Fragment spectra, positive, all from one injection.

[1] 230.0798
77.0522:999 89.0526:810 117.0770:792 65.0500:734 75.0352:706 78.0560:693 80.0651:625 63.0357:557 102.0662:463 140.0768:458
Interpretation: Best ion formula, uncertain: C13H12NO3+. This ion alone may not settle the call. Some main peaks are unassigned, so the spectrum may be mixed. Elutes at 0.9 min.

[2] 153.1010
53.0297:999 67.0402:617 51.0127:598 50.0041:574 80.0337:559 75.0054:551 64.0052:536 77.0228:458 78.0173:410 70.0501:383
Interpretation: Best ion formula, uncertain: C8H13N2O+. This ion alone may not settle the call. Some main peaks are unassigned, so the spectrum may be mixed. Elutes at 0.9 min.

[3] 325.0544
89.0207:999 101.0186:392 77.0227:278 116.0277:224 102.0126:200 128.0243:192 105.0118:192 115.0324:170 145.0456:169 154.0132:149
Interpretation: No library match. No formula scored well. Small ions: 154.0132 C6H4NO4+, 77.0227 C2H5O3+. Elutes at 0.9 min.

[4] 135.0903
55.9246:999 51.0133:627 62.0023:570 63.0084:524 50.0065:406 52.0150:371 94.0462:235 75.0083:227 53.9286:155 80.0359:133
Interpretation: Best ion formula, uncertain: C8H11N2+. This scan alone may not settle the call. Some main peaks are unassigned, so the spectrum may be mixed. Elutes at 0.9 min.

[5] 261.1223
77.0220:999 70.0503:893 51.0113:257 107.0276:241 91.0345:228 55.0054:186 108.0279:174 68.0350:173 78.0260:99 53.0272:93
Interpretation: Composition C14H17N2O3+; not identified further. This scan alone may not settle the call. Elutes at 0.9 min.

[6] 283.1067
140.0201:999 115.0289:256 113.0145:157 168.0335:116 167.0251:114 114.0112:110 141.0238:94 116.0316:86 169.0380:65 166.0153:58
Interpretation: Ion C16H15N2O3+, likely [M+H]+ of C16H14N2O3; structure open. This scan alone may not settle the call. Elutes at 1.0 min.

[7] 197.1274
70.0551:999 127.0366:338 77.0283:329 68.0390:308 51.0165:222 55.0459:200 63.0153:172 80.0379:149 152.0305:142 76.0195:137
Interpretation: Best ion formula, uncertain: C10H17N2O2+. This scan alone may not settle the call. Some main peaks are unassigned, so the spectrum may be mixed. Elutes at 1.0 min.

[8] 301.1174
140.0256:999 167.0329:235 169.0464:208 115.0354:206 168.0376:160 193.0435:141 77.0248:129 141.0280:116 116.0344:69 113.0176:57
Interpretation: Ion C16H17N2O4+, likely [M+H]+ of C16H16N2O4; structure open. This scan alone may not settle the call. Elutes at 1.0 min.
Ranked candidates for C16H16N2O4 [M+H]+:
  3,4,5-trihydroxy-1-(9H-pyrido[3,4-b]indol-1-yl)pentan-1-one, O=C(CC(O)C(O)CO)c1nccc2c1[nH]c1ccccc12 (0.42)
  not listed (0.58)
Peaks:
  116.0344: C4H6NO3+
  167.0329: C8H7O4+

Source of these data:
Organism or sample type: Antarctic bacteria
MS platform: Agilent QTOF
Sample: medium: YES; treatment: lipopolysaccharide (LPS)
Title: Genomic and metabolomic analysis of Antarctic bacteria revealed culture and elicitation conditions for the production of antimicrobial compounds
Keywords: Metabolome, Antarctic, Bacteria
